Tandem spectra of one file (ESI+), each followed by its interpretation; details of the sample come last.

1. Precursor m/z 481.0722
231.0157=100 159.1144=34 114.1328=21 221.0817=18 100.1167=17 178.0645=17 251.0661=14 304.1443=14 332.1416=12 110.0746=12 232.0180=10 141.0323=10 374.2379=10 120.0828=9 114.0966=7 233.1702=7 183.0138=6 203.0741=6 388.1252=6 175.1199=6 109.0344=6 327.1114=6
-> C20H21N2O8S2+; most likely C20H20N2O8S2 as [M+H]+. No structure assigned. A better scan would help confirm this. Estimated probability 0.75. Eluted at 249 s.
Structure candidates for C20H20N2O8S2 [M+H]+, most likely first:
Gliovirin, COc1ccc(C2SSC34CC56OC5C=CC(O)C6ON3C(=O)C2NC4=O)c(O)c1OC 0.13
COc1ccc(C2SC3NC(=O)C4(CC56OC5C=CC(O)C6ON4C3=O)S2)c(O)c1OC 0.04
none of these 0.83
Peak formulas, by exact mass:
m/z 221.0817 C12H13O4+
m/z 203.0741 C9H15O3S+
m/z 183.0138 C4H7O8+
m/z 178.0645 C10H10O3+•

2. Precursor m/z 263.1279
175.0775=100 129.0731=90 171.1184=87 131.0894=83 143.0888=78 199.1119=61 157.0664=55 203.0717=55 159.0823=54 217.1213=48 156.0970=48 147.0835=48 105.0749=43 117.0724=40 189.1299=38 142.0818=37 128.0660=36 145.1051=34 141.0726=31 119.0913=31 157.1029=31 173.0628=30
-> Ion formula C15H19O4+; adduct and structure open. Another ion of the same compound would help confirm this. Some main peaks are unassigned, so the spectrum may be mixed. Eluted at 254 s.

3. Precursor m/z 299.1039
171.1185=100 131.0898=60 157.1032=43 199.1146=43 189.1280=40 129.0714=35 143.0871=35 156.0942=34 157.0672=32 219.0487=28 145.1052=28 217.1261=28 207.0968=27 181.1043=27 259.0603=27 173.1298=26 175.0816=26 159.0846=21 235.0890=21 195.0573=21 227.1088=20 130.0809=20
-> Ion formula probably C15H20ClO4+. A better scan would help confirm this. Some main peaks are unassigned, so the spectrum may be mixed. Eluted at 259 s.

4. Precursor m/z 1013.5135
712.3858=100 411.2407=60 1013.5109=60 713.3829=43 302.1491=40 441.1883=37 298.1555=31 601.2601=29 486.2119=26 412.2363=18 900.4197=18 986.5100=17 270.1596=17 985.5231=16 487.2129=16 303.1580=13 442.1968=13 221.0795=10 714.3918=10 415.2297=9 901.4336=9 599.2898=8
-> Losses from the precursor: HCN to 986.5100, CO to 985.5231. Eluted at 266 s.

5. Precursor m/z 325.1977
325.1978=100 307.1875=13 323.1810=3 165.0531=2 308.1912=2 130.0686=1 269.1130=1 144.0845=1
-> Ion formula probably C16H30NaO5+. Estimated probability 0.66. Eluted at 272 s.
Structure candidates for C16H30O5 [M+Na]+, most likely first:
Gemcabene, CC(C)(CCCCOCCCCC(C)(C)C(=O)O)C(=O)O 0.37
none of these 0.63
Peak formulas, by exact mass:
m/z 325.1978 precursor
m/z 307.1875 C16H28NaO4+ (H2O lost)
m/z 165.0531 C7H10NaO3+ (C9H20O2 lost)

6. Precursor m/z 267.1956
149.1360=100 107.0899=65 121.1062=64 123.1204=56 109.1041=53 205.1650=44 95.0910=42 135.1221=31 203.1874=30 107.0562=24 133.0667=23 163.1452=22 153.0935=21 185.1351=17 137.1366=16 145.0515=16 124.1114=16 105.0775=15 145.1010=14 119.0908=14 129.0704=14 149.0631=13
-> Ion formula probably C16H27O3+. Eluted at 273 s.

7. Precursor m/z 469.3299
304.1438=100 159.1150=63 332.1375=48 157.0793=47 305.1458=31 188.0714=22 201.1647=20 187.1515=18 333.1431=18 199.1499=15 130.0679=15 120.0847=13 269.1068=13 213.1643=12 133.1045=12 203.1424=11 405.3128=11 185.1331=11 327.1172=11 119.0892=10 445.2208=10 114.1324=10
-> Ion formula C30H45O4+; adduct and structure open. A better scan would help confirm this. Some main peaks are unassigned, so the spectrum may be mixed. Eluted at 274 s.

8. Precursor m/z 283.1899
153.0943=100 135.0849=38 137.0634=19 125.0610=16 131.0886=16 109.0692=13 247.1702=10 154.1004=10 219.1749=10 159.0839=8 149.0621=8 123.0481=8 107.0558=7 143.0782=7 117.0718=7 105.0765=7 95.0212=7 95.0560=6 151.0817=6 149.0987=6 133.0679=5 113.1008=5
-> Ion formula C16H27O4+; adduct and structure open. Some main peaks are unassigned, so the spectrum may be mixed. Eluted at 283 s.

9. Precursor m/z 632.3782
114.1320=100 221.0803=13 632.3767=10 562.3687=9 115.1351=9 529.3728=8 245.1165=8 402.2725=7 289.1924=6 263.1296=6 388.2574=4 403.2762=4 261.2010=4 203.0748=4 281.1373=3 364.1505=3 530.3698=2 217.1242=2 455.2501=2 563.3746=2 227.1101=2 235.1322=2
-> C36H50N5O5+; most likely C36H49N5O5 as [M+H]+. No structure assigned. Some main peaks are unassigned, so the spectrum may be mixed. Eluted at 283 s.

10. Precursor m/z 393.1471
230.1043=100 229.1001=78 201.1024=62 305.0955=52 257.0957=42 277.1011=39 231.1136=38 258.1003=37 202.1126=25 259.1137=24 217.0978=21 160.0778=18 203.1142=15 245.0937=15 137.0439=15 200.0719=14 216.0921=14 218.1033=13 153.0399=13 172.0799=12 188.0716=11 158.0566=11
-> Tentative formulas, best first: C19H25N2O5S+, score 0.58. Top candidate: [M+H]+ of C19H24N2O5S. Under C19H25N2O5S+: fragment formulas: 305.0955 C15H17N2O3S+, 277.1011 C14H17N2O2S+, 259.1137 C11H19N2O3S+, 257.0957 C11H17N2O3S+, 245.0937 C13H13N2O3+, 231.1136 C13H15N2O2+, 230.1043 C10H16NO5+, 218.1033 C9H16NO5+, 217.0978 C12H13N2O2+, 201.1024 C12H13N2O+, 200.0719 C12H10NO2+, 188.0716 C11H10NO2+, 172.0799 C8H14NOS+, 160.0778 C10H10NO+, 137.0439 C8H9S+. Eluted at 289 s.

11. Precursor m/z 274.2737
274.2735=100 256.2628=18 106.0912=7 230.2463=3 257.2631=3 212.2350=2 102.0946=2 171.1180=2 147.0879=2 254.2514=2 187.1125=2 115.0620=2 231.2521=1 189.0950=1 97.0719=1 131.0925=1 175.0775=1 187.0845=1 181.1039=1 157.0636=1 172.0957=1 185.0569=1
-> Ion formula C16H36NO2+; adduct and structure open. Eluted at 296 s.

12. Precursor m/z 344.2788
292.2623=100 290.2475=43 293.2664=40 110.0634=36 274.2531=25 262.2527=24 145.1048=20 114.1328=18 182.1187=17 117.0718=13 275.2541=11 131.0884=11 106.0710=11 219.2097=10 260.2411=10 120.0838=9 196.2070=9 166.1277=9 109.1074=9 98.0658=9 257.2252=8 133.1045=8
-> Ion formula C19H38NO4+; adduct and structure open. Eluted at 297 s.

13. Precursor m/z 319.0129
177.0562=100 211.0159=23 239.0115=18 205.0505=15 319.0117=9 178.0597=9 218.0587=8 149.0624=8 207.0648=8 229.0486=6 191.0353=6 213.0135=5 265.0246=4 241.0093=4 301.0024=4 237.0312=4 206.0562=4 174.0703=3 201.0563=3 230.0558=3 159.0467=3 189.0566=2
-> [M+H]+ of C13H12Cl2O5; a weak lead is Dichlorodiaportin, COc1cc(O)c2c(=O)oc(CC(O)C(Cl)Cl)cc2c1 or something close to it. Likely class: Isocoumarins and derivatives. Estimated probability 0.50. Eluted at 298 s.
Structure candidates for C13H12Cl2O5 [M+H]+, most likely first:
Dichlorodiaportin, COc1cc(O)c2c(=O)oc(CC(O)C(Cl)Cl)cc2c1 0.29
none of these 0.71
Peak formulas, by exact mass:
m/z 319.0117 precursor
m/z 239.0115 C11H8ClO4+ (C2H5ClO lost)
m/z 211.0159 C10H8ClO3+ (C3H5ClO2 lost)
m/z 207.0648 C11H11O4+ (C2H2Cl2O lost)
m/z 205.0505 C11H9O4+ (C2H4Cl2O lost)
m/z 191.0353 C10H7O4+ (C3H6Cl2O lost)
m/z 177.0562 C10H9O3+ (C3H4Cl2O2 lost)

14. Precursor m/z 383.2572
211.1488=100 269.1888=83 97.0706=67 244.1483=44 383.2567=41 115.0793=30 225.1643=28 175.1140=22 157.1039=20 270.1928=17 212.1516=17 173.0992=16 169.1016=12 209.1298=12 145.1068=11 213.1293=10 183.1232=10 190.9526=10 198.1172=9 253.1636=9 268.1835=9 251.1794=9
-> Ion formula probably C25H35O3+. Eluted at 301 s.

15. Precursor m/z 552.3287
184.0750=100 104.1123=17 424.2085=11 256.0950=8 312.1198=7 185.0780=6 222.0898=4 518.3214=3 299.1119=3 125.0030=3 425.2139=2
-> Tentatively the lipid LPC 18:2;O2 (C26H50NO9P, [M+H]+). Estimated probability 0.93. Eluted at 303 s.
Peak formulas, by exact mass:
m/z 424.2085 C18H35NO8P+ (C8H16O lost)
m/z 256.0950 C8H19NO6P+
m/z 184.0750 C5H15NO4P+

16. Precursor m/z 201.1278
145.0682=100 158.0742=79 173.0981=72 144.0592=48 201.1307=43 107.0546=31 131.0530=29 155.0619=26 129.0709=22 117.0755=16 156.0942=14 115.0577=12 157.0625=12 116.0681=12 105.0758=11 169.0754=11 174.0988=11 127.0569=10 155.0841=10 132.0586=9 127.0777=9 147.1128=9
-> Ion formula probably C14H17O+. Another ion of the same compound would help confirm this. Some main peaks are unassigned, so the spectrum may be mixed. Eluted at 305 s.

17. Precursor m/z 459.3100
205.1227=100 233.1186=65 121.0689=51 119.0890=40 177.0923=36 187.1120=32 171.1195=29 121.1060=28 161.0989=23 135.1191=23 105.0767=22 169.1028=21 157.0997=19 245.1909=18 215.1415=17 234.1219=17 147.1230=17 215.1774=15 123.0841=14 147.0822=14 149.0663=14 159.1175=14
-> Ion formula probably C28H43O5+. Eluted at 309 s.

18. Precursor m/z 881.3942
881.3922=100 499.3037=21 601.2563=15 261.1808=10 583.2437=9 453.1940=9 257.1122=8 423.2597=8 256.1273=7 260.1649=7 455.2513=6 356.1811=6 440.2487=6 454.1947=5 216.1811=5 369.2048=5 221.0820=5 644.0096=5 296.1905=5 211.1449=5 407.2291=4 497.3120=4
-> Ion formula probably C45H62NaO16+. Another ion of the same compound would help confirm this. Estimated probability 0.67. Eluted at 310 s.
Peak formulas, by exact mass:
m/z 881.3922 precursor
m/z 601.2563 C28H41O14+
m/z 455.2513 C20H39O11+
m/z 423.2597 C20H39O9+
m/z 369.2048 C21H30NaO4+
m/z 256.1273 C20H16+•
m/z 221.0820 C12H13O4+

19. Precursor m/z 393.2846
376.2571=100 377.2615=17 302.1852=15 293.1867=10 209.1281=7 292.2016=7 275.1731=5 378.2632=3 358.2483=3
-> Ion formula C21H37N4O3+; adduct and structure open. Eluted at 314 s.

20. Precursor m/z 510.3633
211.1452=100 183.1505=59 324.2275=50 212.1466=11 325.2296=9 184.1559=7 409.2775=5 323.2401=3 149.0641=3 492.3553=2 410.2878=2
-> Ion formula probably C26H48N5O5+. Estimated probability 0.76. Eluted at 320 s.
Peak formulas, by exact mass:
m/z 211.1452 C11H19N2O2+
m/z 183.1505 C10H19N2O+

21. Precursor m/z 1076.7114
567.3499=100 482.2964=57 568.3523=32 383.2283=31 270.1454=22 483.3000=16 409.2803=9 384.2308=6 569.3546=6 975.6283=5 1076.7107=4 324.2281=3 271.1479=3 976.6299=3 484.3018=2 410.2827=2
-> Ion formula probably C53H94N11O12+. Some main peaks are unassigned, so the spectrum may be mixed. Eluted at 329 s.

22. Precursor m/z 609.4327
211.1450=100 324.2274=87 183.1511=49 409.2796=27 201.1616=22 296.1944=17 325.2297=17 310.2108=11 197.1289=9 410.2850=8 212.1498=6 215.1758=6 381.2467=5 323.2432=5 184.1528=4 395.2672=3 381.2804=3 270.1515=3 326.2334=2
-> C31H57N6O6+; most likely C31H56N6O6 as [M+H]+. No structure assigned. Estimated probability 0.82. Eluted at 336 s.
Structure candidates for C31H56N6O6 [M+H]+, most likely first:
CCC(C)C(NC(=O)C1CCCN1)C(=O)NC(CC(C)C)C(=O)NC(C)(C)C(=O)N1CCCC1C(=O)NC(CO)C(C)C 0.13
none of these 0.87
Peak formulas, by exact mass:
m/z 409.2796 C16H37N6O6+
m/z 381.2467 C14H33N6O6+
m/z 310.2108 C11H28N5O5+
m/z 296.1944 C10H26N5O5+
m/z 215.1758 C11H23N2O2+
m/z 211.1450 C11H19N2O2+
m/z 201.1616 C10H21N2O2+
m/z 197.1289 C10H17N2O2+
m/z 183.1511 C10H19N2O+

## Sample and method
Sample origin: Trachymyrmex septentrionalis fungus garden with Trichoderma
Instrument: impact
This injection: treatment: Trichoderma sp. JKS1884; material: fungus garden; extract: dichloromethane-methanol 2:1
Project: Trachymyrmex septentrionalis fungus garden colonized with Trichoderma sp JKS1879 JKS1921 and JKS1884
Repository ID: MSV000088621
